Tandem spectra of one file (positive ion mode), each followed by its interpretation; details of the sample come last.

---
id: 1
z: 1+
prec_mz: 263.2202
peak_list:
- [57.0699, 21, "C4H9+"]
- [71.0852, 29, "C5H11+"]
- [89.0592, 100]
- [107.0697, 5, "C4H11O3+"]
- [133.0852, 10]
- [151.0956, 38, "C6H15O4+"]
-> [M+H]+ of C14H30O4; best candidate, uncertain: 2-[2-(2-octoxyethoxy)ethoxy]ethanol, CCCCCCCCOCCOCCOCCO. Likely class: Organooxygen compounds. Eluted at 9.0 min.
Chance of each structure for C14H30O4 [M+H]+: 2-[2-(2-octoxyethoxy)ethoxy]ethanol, CCCCCCCCOCCOCCOCCO (59%); 2-[2-[2-(2-ethylhexoxy)ethoxy]ethoxy]ethanol, CCCCC(CC)COCCOCCOCCO (4%); something else (37%)

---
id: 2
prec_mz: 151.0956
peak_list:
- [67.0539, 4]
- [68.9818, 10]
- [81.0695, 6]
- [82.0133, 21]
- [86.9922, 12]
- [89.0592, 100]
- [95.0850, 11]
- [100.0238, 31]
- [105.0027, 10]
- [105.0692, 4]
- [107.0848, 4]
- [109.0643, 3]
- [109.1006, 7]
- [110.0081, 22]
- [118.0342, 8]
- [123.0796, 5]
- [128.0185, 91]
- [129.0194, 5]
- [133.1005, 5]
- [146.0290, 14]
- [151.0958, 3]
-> [M+H]+ of C6H14O4; a weak lead is Triethylene glycol, OCCOCCOCCO or something close to it. Some main peaks are unassigned, so the spectrum may be mixed. Eluted at 9.0 min.

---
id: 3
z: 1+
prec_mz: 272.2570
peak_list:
- [57.0699, 5, "C4H9+"]
- [58.0651, 10, "C3H8N+"]
- [71.0851, 4, "C5H11+"]
- [81.0694, 1]
- [85.1007, 2, "C6H13+"]
- [104.0700, 19, "C4H10NO2+"]
- [163.1469, 1]
- [181.1577, 1]
- [194.1612, 1]
- [198.1838, 2, "C12H24NO+ loss of C4H10O"]
- [222.1555, 1]
- [237.1841, 1]
- [240.1939, 2]
- [272.2571, 100, "C16H34NO2+ (precursor)"]
-> [M+H]+ of C16H33NO2; a weak lead is 2-(Dodecyldimethylammonio)acetate, CCCCCCCCCCCC[N+](C)(C)CC(=O)[O-] or something close to it. Likely class: Carboxylic acids and derivatives. Eluted at 8.9 min.
Chance of each structure for C16H33NO2 [M+H]+: 2-(Dodecyldimethylammonio)acetate, CCCCCCCCCCCC[N+](C)(C)CC(=O)[O-] (65%); something else (35%)

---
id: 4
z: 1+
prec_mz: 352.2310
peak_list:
- [59.0491, 4, "C3H7O+"]
- [69.0696, 44, "C5H9+"]
- [73.0644, 87, "C4H9O+"]
- [81.0695, 3]
- [83.0486, 6, "C5H7O+"]
- [85.0643, 3]
- [95.0850, 4]
- [97.0643, 12, "C6H9O+"]
- [107.0846, 3]
- [121.1004, 3]
- [129.0903, 100, "C7H13O2+"]
- [131.0696, 36, "C6H11O3+"]
- [155.1058, 30, "C9H15O2+"]
- [187.1319, 37, "C10H19O3+"]
- [193.0848, 4]
- [220.1033, 3]
- [252.1298, 5]
- [257.1518, 3]
- [271.2041, 4]
- [289.1782, 3]
- [303.1577, 4]
- [317.1729, 5]
- [317.2099, 4]
- [335.1835, 4]
-> C16H34NO7+; most likely C16H30O7 as [M+NH4]+. No structure assigned. Eluted at 8.8 min.

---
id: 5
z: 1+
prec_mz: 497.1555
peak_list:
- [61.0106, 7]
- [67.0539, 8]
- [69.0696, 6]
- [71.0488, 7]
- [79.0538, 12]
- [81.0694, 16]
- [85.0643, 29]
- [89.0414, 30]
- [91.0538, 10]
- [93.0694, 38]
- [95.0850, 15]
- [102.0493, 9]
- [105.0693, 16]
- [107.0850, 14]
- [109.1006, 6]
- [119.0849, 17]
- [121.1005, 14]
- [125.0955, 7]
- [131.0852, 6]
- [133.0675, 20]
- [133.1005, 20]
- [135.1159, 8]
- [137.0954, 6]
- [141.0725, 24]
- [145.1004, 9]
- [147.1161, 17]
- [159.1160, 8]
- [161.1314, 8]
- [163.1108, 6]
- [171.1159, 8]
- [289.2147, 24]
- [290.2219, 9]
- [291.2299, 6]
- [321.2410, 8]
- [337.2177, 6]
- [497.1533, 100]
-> By mass alone: 171.1159 C13H15+, 163.1108 C11H15O+, 161.1314 C12H17+, 159.1160 C12H15+, 147.1161 C11H15+, 145.1004 C11H13+, 137.0954 C9H13O+, 135.1159 C10H15+, 133.1005 C10H13+, 131.0852 C10H11+, 125.0955 C8H13O+, 121.1005 C9H13+, 119.0849 C9H11+, 109.1006 C8H13+, 107.0850 C8H11+, 105.0693 C8H9+, 95.0850 C7H11+, 93.0694 C7H9+, 91.0538 C7H7+, 85.0643 C5H9O+, 81.0694 C6H9+, 79.0538 C6H7+, 71.0488 C4H7O+, 69.0696 C5H9+, 67.0539 C5H7+. Commonly read as 91.0538 (benzyl or tropylium), though other structures fit. Candidate ion formulas, none certain: C22H29N2O9S+ (score 0.11, explains 96%). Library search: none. Eluted at 8.9 min.

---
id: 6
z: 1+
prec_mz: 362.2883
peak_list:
- [67.0540, 18, "C5H7+"]
- [69.0696, 27, "C5H9+"]
- [81.0695, 33, "C6H9+"]
- [83.0485, 18, "C5H7O+"]
- [83.0851, 20, "C6H11+"]
- [85.1007, 36, "C6H13+"]
- [93.0694, 27, "C7H9+"]
- [95.0850, 44, "C7H11+"]
- [97.0641, 19, "C6H9O+"]
- [99.0797, 19, "C6H11O+"]
- [105.0694, 18, "C8H9+"]
- [107.0850, 33, "C8H11+"]
- [109.1006, 21, "C8H13+"]
- [111.0434, 36, "C6H7O2+"]
- [113.0954, 62, "C7H13O+"]
- [115.0383, 61, "C5H7O3+"]
- [119.0848, 19, "C9H11+"]
- [121.1006, 48, "C9H13+"]
- [123.0800, 17, "C8H11O+"]
- [125.0952, 18, "C8H13O+"]
- [129.0539, 18, "C6H9O3+"]
- [133.1003, 21, "C10H13+"]
- [135.1159, 17, "C10H15+"]
- [139.1109, 40, "C9H15O+"]
- [147.1161, 22, "C11H15+"]
- [149.0952, 24, "C10H13O+"]
- [153.0902, 20, "C9H13O2+"]
- [155.1056, 18, "C9H15O2+"]
- [165.1267, 18, "C11H17O+"]
- [217.1414, 32, "C11H21O4+"]
- [241.1404, 27]
- [277.2149, 100, "C18H29O2+ loss of CH11NO3"]
- [285.1468, 18]
- [286.1508, 17]
- [295.2250, 89, "C18H31O3+ loss of CH9NO2"]
- [309.2405, 92, "C19H33O3+ loss of 2 H2O + NH3"]
-> Tentatively the lipid FA 18:1;O3 methyl ester (C19H36O5, [M+NH4]+). Eluted at 8.9 min.

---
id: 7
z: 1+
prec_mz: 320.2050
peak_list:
- [55.0543, 10, "C4H7+"]
- [69.0695, 8, "C5H9+"]
- [73.0644, 6, "C4H9O+"]
- [81.0695, 3]
- [83.0486, 5, "C5H7O+"]
- [83.0851, 20, "C6H11+"]
- [91.0537, 4, "C7H7+"]
- [97.0644, 5, "C6H9O+"]
- [101.0591, 4, "C5H9O2+"]
- [109.1007, 8, "C8H13+"]
- [111.0434, 41, "C6H7O2+"]
- [111.0798, 18, "C7H11O+"]
- [115.0747, 100, "C6H11O2+"]
- [119.0850, 6, "C9H11+"]
- [123.1161, 6, "C9H15+"]
- [129.0540, 10, "C6H9O3+"]
- [129.0902, 21, "C7H13O2+"]
- [133.1004, 46, "C10H13+"]
- [137.0954, 4, "C9H13O+"]
- [143.0695, 49, "C7H11O3+"]
- [143.1059, 33, "C8H15O2+"]
- [151.1109, 19, "C10H15O+"]
- [161.0798, 21, "C7H13O4+"]
- [161.0951, 22, "C11H13O+"]
- [169.1215, 5, "C10H17O2+"]
- [179.1057, 100]
- [183.1366, 5, "C11H19O2+"]
- [193.1211, 4]
- [197.1164, 12]
- [211.1317, 64, "C12H19O3+"]
- [229.1418, 3]
- [243.1576, 34, "C13H23O4+ loss of C2H7NO2"]
- [271.1530, 4]
- [289.1640, 6]
- [302.1784, 3]
-> C15H30NO6+; most likely C15H26O6 as [M+NH4]+. No structure assigned. Eluted at 8.8 min.

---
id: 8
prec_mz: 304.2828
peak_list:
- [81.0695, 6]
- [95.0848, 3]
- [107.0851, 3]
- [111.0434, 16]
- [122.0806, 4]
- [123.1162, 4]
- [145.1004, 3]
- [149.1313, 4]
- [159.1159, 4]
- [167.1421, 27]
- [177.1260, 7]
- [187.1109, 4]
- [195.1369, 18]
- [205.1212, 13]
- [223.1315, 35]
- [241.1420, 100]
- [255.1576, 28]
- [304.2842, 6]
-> The ion is C17H38NO3+. Another ion of the same compound would help confirm this. Some main peaks are unassigned, so the spectrum may be mixed. Eluted at 9.0 min.

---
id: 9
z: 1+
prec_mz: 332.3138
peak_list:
- [57.0699, 3, "C4H9+"]
- [69.0696, 1]
- [70.0648, 3, "C4H8N+"]
- [71.0852, 3, "C5H11+"]
- [85.1006, 1, "C6H13+"]
- [88.0752, 22, "C4H10NO+"]
- [95.0849, 1]
- [102.0905, 1]
- [107.0849, 1]
- [132.1012, 1, "C6H14NO2+"]
- [150.1117, 7, "C6H16NO3+"]
- [191.1052, 1]
- [205.1210, 1]
- [223.1308, 1]
- [233.1165, 1]
- [237.1834, 1]
- [247.1675, 1]
- [251.1260, 2]
- [265.1788, 1]
- [270.2777, 19, "C17H36NO+ loss of C2H6O2"]
- [283.1537, 1]
- [301.1635, 1]
- [314.3049, 2]
- [332.3143, 100, "C19H42NO3+ (precursor)"]
-> C19H42NO3+; most likely C19H41NO3 as [M+H]+. No structure assigned. Eluted at 8.9 min.
Chance of each structure for C19H41NO3 [M+H]+: CCCCCCCCCCCCCN(CCO)CCOCCO (in silico) (18%); something else (82%)

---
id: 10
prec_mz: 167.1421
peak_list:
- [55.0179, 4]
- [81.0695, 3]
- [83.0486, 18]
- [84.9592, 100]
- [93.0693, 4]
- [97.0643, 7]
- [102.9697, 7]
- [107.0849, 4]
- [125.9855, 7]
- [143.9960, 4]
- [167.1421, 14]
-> The ion is C11H19O+. Possibly formed in the source. Some main peaks are unassigned, so the spectrum may be mixed. Eluted at 9.0 min.

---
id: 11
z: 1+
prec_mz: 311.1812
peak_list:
- [57.0698, 4, "C4H9+"]
- [69.0696, 5, "C5H9+"]
- [81.0696, 5, "C6H9+"]
- [83.0850, 4, "C6H11+"]
- [93.0694, 4, "C7H9+"]
- [95.0850, 7, "C7H11+"]
- [97.0644, 4, "C6H9O+"]
- [105.0694, 3, "C8H9+"]
- [107.0849, 5, "C8H11+"]
- [109.0643, 5, "C7H9O+"]
- [109.1007, 10, "C8H13+"]
- [119.0849, 4, "C9H11+"]
- [121.1005, 5, "C9H13+"]
- [123.0797, 4, "C8H11O+"]
- [123.1161, 5, "C9H15+"]
- [125.0954, 6, "C8H13O+"]
- [133.1004, 4, "C10H13+"]
- [135.1161, 4, "C10H15+"]
- [145.0999, 3, "C11H13+"]
- [149.0955, 3, "C10H13O+"]
- [149.1318, 6, "C11H17+"]
- [159.1161, 4, "C12H15+"]
- [163.1107, 4, "C11H15O+"]
- [173.1314, 4, "C13H17+"]
- [201.1266, 3, "C14H17O+"]
- [209.1166, 5, "C12H17O3+"]
- [219.1367, 7, "C14H19O2+ loss of CH9NaO3"]
- [233.1526, 5, "C15H21O2+ loss of H7NaO3"]
- [237.1270, 36]
- [247.1304, 4]
- [251.1642, 8]
- [261.1481, 5]
- [275.2007, 4]
- [279.1346, 12]
- [293.2106, 4]
- [311.1828, 100, "C15H28NaO5+ (precursor)"]
-> Best ion formula, uncertain: C15H28NaO5+. Another ion of the same compound would help confirm this. Eluted at 8.9 min.

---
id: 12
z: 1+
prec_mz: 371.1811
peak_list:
- [55.0543, 29, "C4H7+"]
- [57.0699, 100, "C4H9+"]
- [59.0491, 11, "C3H7O+"]
- [67.0540, 4]
- [69.0696, 4, "C5H9+"]
- [81.0694, 8, "C6H9+"]
- [83.0850, 37, "C6H11+"]
- [93.0692, 7, "C7H9+"]
- [95.0850, 10, "C7H11+"]
- [98.9837, 13, "H4O4P+"]
- [101.0956, 58, "C6H13O+"]
- [105.0692, 4, "C8H9+"]
- [107.0849, 6, "C8H11+"]
- [109.1005, 5, "C8H13+"]
- [111.0797, 5, "C7H11O+"]
- [119.0848, 6, "C9H11+"]
- [121.1006, 5, "C9H13+"]
- [123.0796, 4, "C8H11O+"]
- [124.9994, 7, "C2H6O4P+"]
- [125.0591, 4]
- [133.1003, 5, "C10H13+"]
- [135.1160, 4]
- [137.0952, 4]
- [138.9783, 35, "C2H4O5P+"]
- [145.1003, 5, "C11H13+"]
- [147.1160, 4, "C11H15+"]
- [171.0043, 77, "C3H8O6P+"]
- [197.0201, 4]
- [215.0299, 6, "C5H12O7P+"]
- [237.1254, 4]
- [271.0927, 53, "C9H20O7P+"]
- [275.1989, 5]
- [311.1158, 4]
- [311.1613, 7]
- [339.1566, 4]
- [371.1814, 26, "C15H32O8P+ (precursor)"]
-> C15H32O8P+; most likely C15H31O8P as [M+H]+. No structure assigned. Eluted at 9.0 min.
Chance of each structure for C15H31O8P [M+H]+: CCCCOCCOP(=O)(OCCOCCCC)OCC(=O)OC (in silico) (13%); something else (87%)

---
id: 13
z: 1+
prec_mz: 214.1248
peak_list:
- [57.0698, 19, "C4H9+"]
- [71.0851, 21, "C5H11+"]
- [102.0002, 100, "C3H4NOS+"]
- [214.1247, 57, "C11H20NOS+ (precursor)"]
-> [M+H]+ of C11H19NOS, probably Octhilinone, CCCCCCCCn1sccc1=O. Eluted at 8.8 min.
Chance of each structure for C11H19NOS [M+H]+: Octhilinone, CCCCCCCCn1sccc1=O (73%); something else (27%)

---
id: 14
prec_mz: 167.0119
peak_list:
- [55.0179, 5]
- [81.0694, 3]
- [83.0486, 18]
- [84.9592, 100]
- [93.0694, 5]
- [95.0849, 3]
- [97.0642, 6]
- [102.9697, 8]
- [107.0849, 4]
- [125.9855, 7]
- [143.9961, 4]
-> Reads as inorganic or metal-containing ion. This scan alone may not settle the call. Eluted at 9.0 min.

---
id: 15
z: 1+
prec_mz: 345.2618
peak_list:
- [57.0699, 18, "C4H9+"]
- [67.0540, 23, "C5H7+"]
- [69.0696, 25, "C5H9+"]
- [71.0851, 21, "C5H11+"]
- [81.0695, 44, "C6H9+"]
- [83.0486, 19, "C5H7O+"]
- [83.0850, 20, "C6H11+"]
- [85.1007, 46, "C6H13+"]
- [93.0694, 37, "C7H9+"]
- [95.0850, 53, "C7H11+"]
- [97.1008, 24, "C7H13+"]
- [99.0435, 49, "C5H7O2+"]
- [99.0799, 23, "C6H11O+"]
- [101.0592, 19, "C5H9O2+"]
- [105.0694, 19, "C8H9+"]
- [107.0849, 32, "C8H11+"]
- [109.1006, 21, "C8H13+"]
- [111.0433, 28, "C6H7O2+"]
- [113.0954, 78, "C7H13O+"]
- [119.0846, 19, "C9H11+"]
- [121.1005, 75, "C9H13+"]
- [129.0541, 22, "C6H9O3+"]
- [139.1111, 62, "C9H15O+"]
- [147.1160, 27, "C11H15+"]
- [149.0952, 31, "C10H13O+"]
- [155.1057, 20, "C9H15O2+"]
- [165.1264, 37, "C11H17O+"]
- [183.1368, 28, "C11H19O2+"]
- [217.1416, 32, "C11H21O4+"]
- [250.1863, 19]
- [277.2148, 100, "C18H29O2+ loss of CH8O3"]
- [278.1819, 44]
- [285.1472, 21]
- [295.2247, 57, "C18H31O3+ loss of CH6O2"]
- [296.1920, 33]
- [309.2411, 50, "C19H33O3+ loss of 2 H2O"]
-> Tentatively the lipid FA 18:1;O3 methyl ester (C19H36O5, [M+H]+). Eluted at 8.9 min.

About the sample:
Source given for the study: environmental samples
Study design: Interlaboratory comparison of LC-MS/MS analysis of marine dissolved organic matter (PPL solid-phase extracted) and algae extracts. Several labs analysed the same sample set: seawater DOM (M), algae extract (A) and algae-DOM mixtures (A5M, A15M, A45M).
Method: laboratory 30
Extract: PPL solid-phase extraction
Material: algae extract 15% in marine DOM
Study: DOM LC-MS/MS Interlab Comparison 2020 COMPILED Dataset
